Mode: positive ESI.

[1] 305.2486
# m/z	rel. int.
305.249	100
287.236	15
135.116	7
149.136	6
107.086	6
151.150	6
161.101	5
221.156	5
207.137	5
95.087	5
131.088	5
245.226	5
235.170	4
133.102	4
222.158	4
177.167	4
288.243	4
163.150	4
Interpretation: Composition C20H33O2+; not identified further. Observed at 570 s.

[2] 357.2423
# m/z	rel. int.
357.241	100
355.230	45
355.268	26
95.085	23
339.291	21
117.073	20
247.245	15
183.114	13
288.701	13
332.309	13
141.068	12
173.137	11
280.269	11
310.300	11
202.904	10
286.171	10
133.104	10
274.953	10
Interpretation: Best ion formula, uncertain: C21H34NaO3+. This scan alone may not settle the call. Observed at 570 s.

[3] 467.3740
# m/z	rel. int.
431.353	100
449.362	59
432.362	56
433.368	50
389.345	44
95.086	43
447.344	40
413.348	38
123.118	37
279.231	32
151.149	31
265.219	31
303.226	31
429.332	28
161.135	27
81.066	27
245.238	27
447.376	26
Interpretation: Best ion formula, uncertain: C28H51O5+. Observed at 571 s.

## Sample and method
Organism: Homo sapiens
Mass spectrometer: maXis 4G
Study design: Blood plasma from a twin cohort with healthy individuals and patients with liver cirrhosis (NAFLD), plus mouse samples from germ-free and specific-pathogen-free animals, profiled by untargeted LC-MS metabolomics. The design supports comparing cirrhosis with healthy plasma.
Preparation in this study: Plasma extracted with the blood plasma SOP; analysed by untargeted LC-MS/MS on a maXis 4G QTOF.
Sample: material: blood plasma; clinical group: healthy
Data set: Nobel twin study blood plasma
